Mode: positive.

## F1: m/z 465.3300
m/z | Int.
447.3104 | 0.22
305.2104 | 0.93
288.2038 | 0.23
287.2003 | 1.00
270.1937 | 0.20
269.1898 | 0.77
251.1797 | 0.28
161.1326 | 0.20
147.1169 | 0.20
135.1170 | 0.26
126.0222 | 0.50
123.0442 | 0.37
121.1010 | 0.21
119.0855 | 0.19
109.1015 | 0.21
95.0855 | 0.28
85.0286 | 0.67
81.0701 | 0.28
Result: Fragments with one fitting formula: 161.1326 C12H17+, 147.1169 C11H15+, 135.1170 C10H15+, 121.1010 C9H13+, 119.0855 C9H11+, 109.1015 C8H13+, 95.0855 C7H11+, 85.0286 C4H5O2+, 81.0701 C6H9+. RT 4.1 min.

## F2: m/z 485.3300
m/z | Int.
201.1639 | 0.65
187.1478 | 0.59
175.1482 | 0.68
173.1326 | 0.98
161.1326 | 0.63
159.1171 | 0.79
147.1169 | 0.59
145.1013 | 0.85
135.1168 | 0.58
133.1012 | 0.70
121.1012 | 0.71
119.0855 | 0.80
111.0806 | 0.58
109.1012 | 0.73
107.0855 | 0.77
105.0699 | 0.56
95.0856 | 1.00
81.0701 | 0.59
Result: Fragments with one fitting formula: 173.1326 C13H17+, 161.1326 C12H17+, 159.1171 C12H15+, 147.1169 C11H15+, 145.1013 C11H13+, 135.1168 C10H15+, 133.1012 C10H13+, 121.1012 C9H13+, 119.0855 C9H11+, 109.1012 C8H13+, 107.0855 C8H11+, 105.0699 C8H9+, 95.0856 C7H11+, 81.0701 C6H9+. RT 4.0 min.

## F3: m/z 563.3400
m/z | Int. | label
563.3380 | 0.89 | C27H51N2O8S+ (precursor)
438.3218 | 0.39 | 
431.3154 | 0.45 | 
413.3049 | 1.00 | 
277.2150 | 0.17 | C18H29O2+
159.1169 | 0.17 | C12H15+
145.1016 | 0.14 | C11H13+
144.1019 | 0.12 | C7H14NO2+
135.1168 | 0.15 | C10H15+
126.0219 | 0.56 | C2H8NO3S+
121.1011 | 0.23 | C9H13+
109.1014 | 0.12 | C8H13+
107.0857 | 0.12 | C8H11+
95.0856 | 0.16 | C7H11+
93.0700 | 0.11 | C7H9+
85.0286 | 0.56 | C4H5O2+
81.0702 | 0.16 | C6H9+
60.0813 | 0.21 | C3H10N+
Result: Ion C27H51N2O8S+, likely [M+H]+ of C27H50N2O8S; structure open. (p = 0.91). RT 4.0 min.
Ranked candidates for C27H50N2O8S [M+H]+: C[N+](C)(C)CC(CC(=O)[O-])OC(=O)CCCCCCCC=CCCCCCCCC(=O)NCCS(=O)(=O)O (in silico) 19%; not listed 81%

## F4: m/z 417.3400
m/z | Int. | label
417.3372 | 0.22 | C27H45O3+ (precursor)
399.3267 | 0.61 | C27H43O2+ (loss of H2O)
382.3178 | 0.20 | 
381.3162 | 0.62 | C27H41O+ (loss of 2 H2O)
230.1212 | 1.00 | 
159.1177 | 0.24 | C12H15+
145.1014 | 0.33 | C11H13+
135.1171 | 0.21 | C10H15+
133.1015 | 0.21 | C10H13+
132.0113 | 0.33 | 
125.0964 | 0.22 | C8H13O+
121.1015 | 0.26 | C9H13+
119.0856 | 0.23 | C9H11+
109.1013 | 0.43 | C8H13+
107.0854 | 0.34 | C8H11+
95.0857 | 0.37 | C7H11+
93.0701 | 0.26 | C7H9+
81.0702 | 0.40 | C6H9+
Result: Ion C27H45O3+, likely [M+H-2H2O]+ of C27H48O5; structure open. Class: Steroids and steroid derivatives. (p = 0.84). RT 3.9 min.
Ranked candidates for C27H48O5 [M+H-2H2O]+: CC(CO)CC(O)CC(C)C1CCC2C3C(O)CC4CC(O)CCC4(C)C3CC(O)C12C 6%; Latimerol, CC(CCCC(CO)CO)C1CCC2C3C(O)CC4CC(O)CCC4(C)C3CC(O)C12C 5%; 5beta-Bufol, CC(CCCC(C)(O)CO)C1CCC2C3C(O)CC4CC(O)CCC4(C)C3CC(O)C12C 4%; not listed 85%

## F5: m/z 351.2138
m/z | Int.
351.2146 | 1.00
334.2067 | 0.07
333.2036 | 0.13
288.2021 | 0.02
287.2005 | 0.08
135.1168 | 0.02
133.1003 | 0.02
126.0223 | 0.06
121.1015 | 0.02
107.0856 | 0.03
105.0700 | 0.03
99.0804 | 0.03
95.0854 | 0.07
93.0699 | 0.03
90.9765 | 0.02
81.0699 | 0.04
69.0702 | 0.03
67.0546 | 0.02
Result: Losses from the precursor: H2O to 333.2036. Fragments with one fitting formula: 135.1168 C10H15+, 121.1015 C9H13+, 107.0856 C8H11+, 105.0700 C8H9+, 95.0854 C7H11+, 93.0699 C7H9+, 81.0699 C6H9+, 69.0702 C5H9+, 67.0546 C5H7+. RT 4.1 min.

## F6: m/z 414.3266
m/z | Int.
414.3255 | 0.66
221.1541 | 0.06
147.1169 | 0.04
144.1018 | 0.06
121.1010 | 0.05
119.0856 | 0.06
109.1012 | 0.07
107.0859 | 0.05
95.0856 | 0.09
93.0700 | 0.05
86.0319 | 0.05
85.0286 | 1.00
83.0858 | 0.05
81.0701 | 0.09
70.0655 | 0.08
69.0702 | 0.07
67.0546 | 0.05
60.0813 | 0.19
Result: Fragments with one fitting formula: 121.1010 C9H13+, 119.0856 C9H11+, 109.1012 C8H13+, 107.0859 C8H11+, 95.0856 C7H11+, 85.0286 C4H5O2+, 83.0858 C6H11+, 81.0701 C6H9+, 70.0655 C4H8N+, 69.0702 C5H9+, 67.0546 C5H7+, 60.0813 C3H10N+. Commonly read as 85.0286 (the acylcarnitine marker), though other structures fit. RT 4.1 min.

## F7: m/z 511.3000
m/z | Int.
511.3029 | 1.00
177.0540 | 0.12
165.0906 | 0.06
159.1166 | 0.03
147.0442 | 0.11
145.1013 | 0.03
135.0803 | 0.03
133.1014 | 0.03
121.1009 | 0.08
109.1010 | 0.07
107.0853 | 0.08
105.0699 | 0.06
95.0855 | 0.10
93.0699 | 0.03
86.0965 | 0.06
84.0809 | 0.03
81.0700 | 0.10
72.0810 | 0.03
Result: Fragments with one fitting formula: 159.1166 C12H15+, 145.1013 C11H13+, 133.1014 C10H13+, 121.1009 C9H13+, 109.1010 C8H13+, 107.0853 C8H11+, 105.0699 C8H9+, 95.0855 C7H11+, 93.0699 C7H9+, 86.0965 C5H12N+, 84.0809 C5H10N+, 81.0700 C6H9+, 72.0810 C4H10N+. Commonly read as 84.0809 (lysine or pipecolate immonium), though other structures fit. Candidate ion formulas, none certain: C26H43N2O8+ (score 0.12, explains 100%). RT 4.0 min.

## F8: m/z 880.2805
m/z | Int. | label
345.0967 | 0.08 | C18H17O7+
303.0862 | 0.04 | C16H15O6+
178.0579 | 0.08 | 
177.0547 | 1.00 | C10H9O3+
169.0495 | 0.15 | C8H9O4+
145.0284 | 0.13 | C9H5O2+
127.0390 | 0.08 | C6H7O3+
109.0285 | 0.16 | C6H5O2+
81.0336 | 0.02 | 
Result: Ion formula probably C40H50NO21+. Another ion of the same compound would help confirm this. (p = 0.70). RT 4.2 min.

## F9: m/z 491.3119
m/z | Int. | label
491.3109 | 0.20 | C27H43N2O6+ (precursor)
474.3043 | 0.33 | 
473.3008 | 0.91 | C27H41N2O5+ (loss of H2O)
455.2891 | 0.11 | C27H39N2O4+ (loss of 2 H2O)
405.2383 | 0.15 | C22H33N2O5+ (loss of C5H10O)
404.2302 | 0.11 | C22H32N2O5+•
327.1954 | 0.20 | C21H27O3+
255.1702 | 0.38 | C13H23N2O3+
183.1857 | 0.21 | C11H23N2+
173.1326 | 0.12 | C13H17+
166.1591 | 0.21 | C11H20N+
130.0863 | 0.45 | C6H12NO2+
128.1071 | 0.15 | C7H14NO+
128.0706 | 0.25 | C6H10NO2+
100.1122 | 0.12 | C6H14N+
84.0809 | 1.00 | C5H10N+
81.0701 | 0.10 | C6H9+
69.0702 | 0.09 | C5H9+
Result: Ion formula probably C27H43N2O6+. (p = 0.77). RT 4.0 min.

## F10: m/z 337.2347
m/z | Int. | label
337.2344 | 1.00 | C18H34NaO4+ (precursor)
320.2257 | 0.06 | 
319.2241 | 0.24 | C18H32NaO3+ (loss of H2O)
279.1580 | 0.09 | C14H24NaO4+ (loss of C4H10)
177.1264 | 0.02 | 
177.0551 | 0.03 | 
163.1115 | 0.02 | C11H15O+
149.1324 | 0.05 | C11H17+
135.1169 | 0.02 | C10H15+
109.1008 | 0.02 | C8H13+
107.0854 | 0.03 | C8H11+
105.0698 | 0.02 | C8H9+
95.0855 | 0.05 | C7H11+
93.0696 | 0.04 | C7H9+
85.0286 | 0.18 | C4H5O2+
81.0699 | 0.05 | C6H9+
69.0704 | 0.02 | C5H9+
67.0545 | 0.02 | C5H7+
Result: Ion C18H34NaO4+, likely [M+Na]+ of C18H34O4; structure open. This scan alone may not settle the call. (p = 0.88). RT 4.2 min.

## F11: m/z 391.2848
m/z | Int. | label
373.2743 | 0.21 | C24H37O3+ (loss of H2O)
356.2670 | 0.30 | 
355.2636 | 1.00 | C24H35O2+ (loss of 2 H2O)
337.2526 | 0.17 | C24H33O+ (loss of 3 H2O)
213.1639 | 0.11 | C16H21+
199.1482 | 0.10 | C15H19+
173.1326 | 0.12 | C13H17+
161.1327 | 0.20 | C12H17+
159.1171 | 0.37 | C12H15+
149.0235 | 0.13 | C8H5O3+
147.1170 | 0.16 | C11H15+
145.1013 | 0.12 | C11H13+
135.1169 | 0.12 | C10H15+
133.1013 | 0.13 | C10H13+
109.1013 | 0.11 | C8H13+
105.0700 | 0.10 | C8H9+
95.0856 | 0.13 | C7H11+
81.0701 | 0.17 | C6H9+
Result: [M+H-H2O]+ of C24H40O5; probably cholic acid, CC(CCC(=O)O)C1CCC2C3C(O)CC4CC(O)CCC4(C)C3CC(O)C12C or a near isomer. Class: Steroids and steroid derivatives. (p = 0.74). RT 3.9 min.
Ranked candidates: cholic acid, CC(CCC(=O)O)C1CCC2C3C(O)CC4CC(O)CCC4(C)C3CC(O)C12C as [M+H-H2O]+ 35%; CC(CCC(=O)O)C1CCC2C3CCC4CC(O)CCC4(C)C34OC4CC12C as [M+H]+ 4%; 3beta-Hydroxy-11-oxo-5beta-cholan-24-oic Acid, CC(CCC(=O)O)C1CCC2C3CCC4CC(O)CCC4(C)C3C(=O)CC12C as [M+H]+ 4%; CC(CCC(=O)O)C1CCC2C3C(O)CC4CC(O)CCC4(C)C3C(O)CC12C as [M+H-H2O]+ 4%; 3alpha,12alpha,15alpha-Trihydroxy-5beta-cholan-24-oic Acid, CC(CCC(=O)O)C1CC(O)C2C3CCC4CC(O)CCC4(C)C3CC(O)C12C as [M+H-H2O]+ 4%; not listed 49%

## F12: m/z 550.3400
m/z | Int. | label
418.3405 | 0.14 | 
417.3368 | 0.43 | C24H49O3S+
400.3293 | 0.27 | 
399.3262 | 0.83 | C24H47O2S+
382.3186 | 0.32 | 
381.3156 | 1.00 | 
363.3058 | 0.14 | C24H43S+
255.2105 | 0.10 | C19H27+
253.1959 | 0.09 | C19H25+
251.1792 | 0.09 | C19H23+
241.1948 | 0.08 | C18H25+
213.1642 | 0.09 | C16H21+
159.1169 | 0.09 | C12H15+
145.1013 | 0.10 | C11H13+
127.1120 | 0.08 | C8H15O+
109.1013 | 0.20 | C8H13+
95.0856 | 0.10 | C7H11+
81.0702 | 0.10 | C6H9+
Result: Ion C27H52NO8S+, likely [M+NH4]+ of C27H48O8S; structure open. Class: Steroids and steroid derivatives. (p = 0.95). RT 3.9 min.
Ranked candidates for C27H48O8S [M+NH4]+: CC(CCCC(C)(O)COS(=O)(=O)O)C1CCC2C3C(O)CC4CC(O)CCC4(C)C3CC(O)C12C 14%; 5b-Cyprinol sulfate, CC(CCCC(CO)COS(=O)(=O)O)C1CCC2C3C(O)CC4CC(O)CCC4(C)C3CC(O)C12C 6%; CC(CO)C(CCC(C)C1CCC2C3C(O)CC4CC(O)CCC4(C)C3CC(O)C12C)OS(=O)(=O)O (in silico) 3%; not listed 77%

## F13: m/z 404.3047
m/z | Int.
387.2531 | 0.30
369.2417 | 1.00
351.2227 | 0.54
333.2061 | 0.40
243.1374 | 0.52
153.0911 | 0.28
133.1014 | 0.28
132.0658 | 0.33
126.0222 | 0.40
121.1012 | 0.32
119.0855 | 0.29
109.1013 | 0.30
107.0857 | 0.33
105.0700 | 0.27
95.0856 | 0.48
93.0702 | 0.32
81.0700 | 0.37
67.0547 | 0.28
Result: Fragments with one fitting formula: 133.1014 C10H13+, 132.0658 C5H10NO3+, 121.1012 C9H13+, 119.0855 C9H11+, 109.1013 C8H13+, 107.0857 C8H11+, 105.0700 C8H9+, 95.0856 C7H11+, 93.0702 C7H9+, 81.0700 C6H9+, 67.0547 C5H7+. RT 4.0 min.

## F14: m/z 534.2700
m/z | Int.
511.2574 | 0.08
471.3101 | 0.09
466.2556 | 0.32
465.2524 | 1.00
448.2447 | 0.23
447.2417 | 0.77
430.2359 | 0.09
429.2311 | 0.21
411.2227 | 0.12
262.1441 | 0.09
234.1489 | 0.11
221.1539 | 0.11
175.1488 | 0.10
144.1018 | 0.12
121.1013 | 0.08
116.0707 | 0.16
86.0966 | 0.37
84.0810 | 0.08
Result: Fragments with one fitting formula: 121.1013 C9H13+, 116.0707 C5H10NO2+, 86.0966 C5H12N+, 84.0810 C5H10N+. Commonly read as 86.0966 (leucine or isoleucine immonium), though other structures fit. Candidate ion formulas, none certain: C28H40NO9+ (score 0.28, explains 88%). RT 3.9 min.

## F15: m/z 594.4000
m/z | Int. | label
437.3420 | 1.00 | C30H45O2+
425.3410 | 0.67 | C29H45O2+
249.1849 | 0.57 | C16H25O2+
207.1742 | 0.87 | C14H23O+
201.1637 | 0.55 | C15H21+
189.1637 | 0.89 | C14H21+
187.1485 | 0.47 | C14H19+
180.1017 | 0.58 | C10H14NO2+
177.1639 | 0.55 | C13H21+
161.1326 | 0.72 | C12H17+
159.1168 | 0.51 | C12H15+
149.1326 | 0.66 | C11H17+
133.1012 | 0.72 | C10H13+
121.1014 | 0.52 | C9H13+
119.0857 | 0.49 | C9H11+
109.1012 | 0.47 | C8H13+
107.0857 | 0.61 | C8H11+
95.0856 | 0.88 | C7H11+
Result: Composition C33H56NO8+; not identified further. This scan alone may not settle the call. (p = 0.93). RT 4.2 min.

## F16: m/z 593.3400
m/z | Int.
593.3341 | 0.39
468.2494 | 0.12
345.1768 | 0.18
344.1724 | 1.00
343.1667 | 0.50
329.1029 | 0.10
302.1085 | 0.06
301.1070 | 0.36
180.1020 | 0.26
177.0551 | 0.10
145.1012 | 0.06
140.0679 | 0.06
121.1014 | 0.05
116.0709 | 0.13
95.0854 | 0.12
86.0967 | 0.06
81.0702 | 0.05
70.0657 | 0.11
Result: Fragments with one fitting formula: 145.1012 C11H13+, 121.1014 C9H13+, 116.0709 C5H10NO2+, 95.0854 C7H11+, 86.0967 C5H12N+, 81.0702 C6H9+, 70.0657 C4H8N+. RT 3.9 min.

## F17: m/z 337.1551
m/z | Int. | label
319.2423 | 0.04 | 
178.0582 | 0.11 | 
177.0549 | 1.00 | C10H9O3+
159.1170 | 0.02 | 
145.0286 | 0.26 | C9H5O2+
144.0808 | 0.03 | 
117.0336 | 0.02 | 
Result: [M+H]+ of C20H20N2O3; best candidate, uncertain: COc1cc(C=CC(=O)NCCc2c[nH]c3ccccc23)ccc1O. (p = 0.55). RT 3.9 min.
Ranked candidates for C20H20N2O3 [M+H]+: COc1cc(C=CC(=O)NCCc2c[nH]c3ccccc23)ccc1O 55%; not listed 45%

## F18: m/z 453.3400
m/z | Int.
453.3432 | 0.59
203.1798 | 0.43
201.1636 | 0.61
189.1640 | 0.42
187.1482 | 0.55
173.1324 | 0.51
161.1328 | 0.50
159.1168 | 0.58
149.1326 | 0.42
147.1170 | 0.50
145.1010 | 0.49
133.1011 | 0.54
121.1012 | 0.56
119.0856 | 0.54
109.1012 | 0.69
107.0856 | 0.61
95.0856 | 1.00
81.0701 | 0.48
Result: Candidate ion formulas, none certain: C23H49O8+ (score 0.51, explains 100%); C27H49O3S+ (score 0.42, explains 100%). If C23H49O8+: peaks explained: 203.1798 C15H23+, 201.1636 C15H21+, 189.1640 C14H21+, 187.1482 C14H19+, 173.1324 C13H17+, 161.1328 C12H17+, 159.1168 C12H15+, 149.1326 C11H17+, 147.1170 C11H15+, 145.1010 C11H13+, 133.1011 C10H13+, 121.1012 C9H13+, 119.0856 C9H11+, 109.1012 C8H13+, 107.0856 C8H11+, 95.0856 C7H11+, 81.0701 C6H9+. RT 4.0 min.

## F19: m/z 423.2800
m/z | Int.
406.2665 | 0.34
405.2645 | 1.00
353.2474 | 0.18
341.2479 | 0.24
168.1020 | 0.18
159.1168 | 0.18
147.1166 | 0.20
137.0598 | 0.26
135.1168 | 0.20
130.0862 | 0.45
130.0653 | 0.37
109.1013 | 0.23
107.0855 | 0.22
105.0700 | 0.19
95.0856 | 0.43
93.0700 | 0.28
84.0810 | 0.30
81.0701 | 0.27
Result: Fragments with one fitting formula: 159.1168 C12H15+, 147.1166 C11H15+, 135.1168 C10H15+, 130.0653 C9H8N+, 109.1013 C8H13+, 107.0855 C8H11+, 105.0700 C8H9+, 95.0856 C7H11+, 93.0700 C7H9+, 84.0810 C5H10N+, 81.0701 C6H9+. Commonly read as 130.0653 (indole methylene), 84.0810 (lysine or pipecolate immonium), though other structures fit. RT 4.2 min.

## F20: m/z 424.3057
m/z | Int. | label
390.2719 | 0.08 | 
389.2693 | 0.23 | C24H37O4+ (loss of H2O + NH3)
372.2612 | 0.11 | 
371.2583 | 0.38 | C24H35O3+ (loss of 2 H2O + NH3)
354.2511 | 0.30 | 
353.2478 | 1.00 | C24H33O2+ (loss of H9NO3)
336.2405 | 0.11 | 
335.2367 | 0.41 | C24H31O+ (loss of H11NO4)
317.2260 | 0.19 | 
297.1849 | 0.09 | 
271.1691 | 0.25 | 
253.1588 | 0.14 | 
245.1538 | 0.17 | 
243.1380 | 0.08 | 
235.1483 | 0.13 | 
227.1435 | 0.08 | C16H19O+
209.1329 | 0.08 | C16H17+
95.0856 | 0.09 | C7H11+
Result: [M+NH4]+ of C24H38O5; best candidate, uncertain: 7-Ketodeoxycholic acid, CC(CCC(=O)O)C1CCC2C3C(=O)CC4CC(O)CCC4(C)C3CC(O)C12C. Class: Steroids and steroid derivatives. (p = 0.66). RT 4.0 min.
Ranked candidates for C24H38O5 [M+NH4]+: 7-Ketodeoxycholic acid, CC(CCC(=O)O)C1CCC2C3C(=O)CC4CC(O)CCC4(C)C3CC(O)C12C 66%; not listed 34%

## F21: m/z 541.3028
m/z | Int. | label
541.3038 | 0.21 | C29H41N4O6+ (precursor)
426.2387 | 0.28 | C24H32N3O4+
280.1726 | 0.08 | 
279.1701 | 0.60 | C15H23N2O3+
263.1385 | 0.22 | C14H19N2O3+
252.1783 | 0.18 | 
251.1754 | 1.00 | C14H23N2O2+
235.1437 | 0.11 | C13H19N2O2+
227.1031 | 0.16 | C10H15N2O4+
207.1495 | 0.26 | C12H19N2O+
154.1337 | 0.10 | C8H16N3+
140.1070 | 0.15 | C8H14NO+
138.0914 | 0.86 | C8H12NO+
122.0603 | 0.12 | C7H8NO+
120.0808 | 0.32 | C8H10N+
116.0707 | 0.58 | C5H10NO2+
70.0655 | 0.12 | C4H8N+
59.0497 | 0.08 | C3H7O+
Result: Ion C29H41N4O6+, likely [M+H]+ of C29H40N4O6; structure open. (p = 0.73). RT 4.1 min.

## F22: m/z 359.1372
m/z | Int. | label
359.1373 | 1.00 | C20H20N2NaO3+ (precursor)
277.2163 | 0.11 | 
277.1795 | 0.14 | 
147.1171 | 0.10 | C11H15+
133.1014 | 0.12 | C10H13+
125.0964 | 0.17 | C8H13O+
123.0803 | 0.10 | C8H11O+
121.1015 | 0.20 | C9H13+
119.0856 | 0.11 | C9H11+
109.1013 | 0.17 | C8H13+
107.0855 | 0.19 | C8H11+
105.0698 | 0.11 | C8H9+
97.1013 | 0.10 | C7H13+
95.0857 | 0.22 | C7H11+
93.0702 | 0.19 | C7H9+
83.0857 | 0.11 | C6H11+
81.0702 | 0.25 | C6H9+
67.0546 | 0.16 | C5H7+
Result: [M+Na]+ of C20H20N2O3; best candidate, uncertain: COc1cc(C=CC(=O)NCCc2c[nH]c3ccccc23)ccc1O. Another ion of the same compound would help confirm this. (p = 0.70). RT 3.9 min.

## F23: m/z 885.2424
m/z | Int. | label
385.0901 | 0.09 | 
344.0820 | 0.15 | 
343.0790 | 0.99 | 
329.0863 | 0.08 | 
259.0582 | 0.05 | C12H12NaO5+
231.0503 | 0.09 | C9H11O7+
199.0366 | 0.42 | C10H8NaO3+
178.0582 | 0.12 | 
177.0547 | 1.00 | C10H9O3+
169.0496 | 0.12 | C8H9O4+
149.0210 | 0.13 | C6H6NaO3+
145.0497 | 0.10 | C6H9O4+
145.0286 | 0.24 | C9H5O2+
127.0391 | 0.30 | C6H7O3+
109.0285 | 0.18 | C6H5O2+
105.0183 | 0.13 | C3H5O4+
87.0080 | 0.04 | C3H3O3+
85.0287 | 0.15 | C4H5O2+
Result: [M+Na]+ of C40H46O21; a weak lead is COc1cc(C=CC(=O)OCC2OC(COC(C)=O)(OC3OC(COC(C)=O)C(O)C(OC(C)=O)C3OC(C)=O)C(OC(=O)C=Cc3ccc(O)c(OC)c3)C2O)ccc1O or something close to it. Class: Carboxylic acids and derivatives. (p = 0.52). RT 4.2 min.
Ranked candidates for C40H46O21 [M+Na]+: COc1cc(C=CC(=O)OCC2OC(COC(C)=O)(OC3OC(COC(C)=O)C(OC(C)=O)C(O)C3OC(C)=O)C(OC(=O)C=Cc3ccc(O)c(OC)c3)C2O)ccc1O 30%; COc1cc(C=CC(=O)OCC2OC(COC(C)=O)(OC3OC(COC(C)=O)C(O)C(OC(C)=O)C3OC(C)=O)C(OC(=O)C=Cc3ccc(O)c(OC)c3)C2O)ccc1O 19%; COc1cc(C=CC(=O)OCC2OC(COC(C)=O)(OC3OC(COC(C)=O)C(OC(C)=O)C(OC(C)=O)C3O)C(OC(=O)C=Cc3ccc(O)c(OC)c3)C2O)ccc1O 12%; COc1cc(C=CC(=O)OCC2OC(CO)(OC3OC(COC(C)=O)C(OC(C)=O)C(OC(C)=O)C3OC(C)=O)C(OC(=O)C=Cc3ccc(O)c(OC)c3)C2O)ccc1O 6%; not listed 33%

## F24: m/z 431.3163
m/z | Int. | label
431.3148 | 0.13 | C27H43O4+ (precursor)
414.3093 | 0.39 | 
413.3054 | 1.00 | C27H41O3+ (loss of H2O)
255.2109 | 0.13 | C19H27+
227.1798 | 0.11 | C17H23+
213.1647 | 0.14 | C16H21+
199.1481 | 0.13 | C15H19+
159.1173 | 0.22 | C12H15+
147.1169 | 0.14 | C11H15+
145.1015 | 0.17 | C11H13+
133.1010 | 0.15 | C10H13+
121.1015 | 0.14 | C9H13+
119.0856 | 0.22 | C9H11+
109.1015 | 0.13 | C8H13+
107.0857 | 0.18 | C8H11+
95.0857 | 0.28 | C7H11+
93.0700 | 0.15 | C7H9+
81.0702 | 0.19 | C6H9+
Result: [M+H-2H2O]+ of C27H46O6; probably CC(CCCC(CO)C(=O)O)C1CCC2C3C(O)CC4CC(O)CCC4(C)C3CC(O)C12C or a near isomer. Class: Steroids and steroid derivatives. (p = 0.90). RT 3.9 min.
Ranked candidates for C27H46O6 [M+H-2H2O]+: CC(CCCC(CO)C(=O)O)C1CCC2C3C(O)CC4CC(O)CCC4(C)C3CC(O)C12C 32%; CC(CCC(O)C(C)C(=O)O)C1CCC2C3C(O)CC4CC(O)CCC4(C)C3CC(O)C12C 7%; CC(CC(O)CC(C)C1CCC2C3C(O)CC4CC(O)CCC4(C)C3CC(O)C12C)C(=O)O 4%; not listed 57%

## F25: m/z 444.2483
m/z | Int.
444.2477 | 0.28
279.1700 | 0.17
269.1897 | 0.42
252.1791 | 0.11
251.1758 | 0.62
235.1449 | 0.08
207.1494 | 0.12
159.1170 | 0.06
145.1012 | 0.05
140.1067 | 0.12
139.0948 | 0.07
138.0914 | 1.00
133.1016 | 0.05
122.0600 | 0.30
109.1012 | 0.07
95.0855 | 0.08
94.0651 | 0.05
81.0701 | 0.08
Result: Fragments with one fitting formula: 159.1170 C12H15+, 133.1016 C10H13+, 109.1012 C8H13+, 95.0855 C7H11+, 94.0651 C6H8N+, 81.0701 C6H9+. Candidate ion formulas, none certain: C24H34N3O5+ (score 0.24, explains 96%); C22H39NO6P+ (score 0.10, explains 96%). RT 4.1 min.

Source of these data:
Sample origin: Mus musculus
MS platform: Q Exactive
Preparation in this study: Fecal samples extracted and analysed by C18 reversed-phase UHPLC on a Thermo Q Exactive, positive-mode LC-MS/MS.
Treatment: control (no sleep disruption)
Method: C18 RP UHPLC, Q Exactive, positive mode
Latitude and longitude as deposited: 42.06 N, 87.67 W
Time: day 4 of sleep disruption
Medium: regular chow diet
Strain: C57BL/6N
Material: feces
Title: ONR MouseStudy
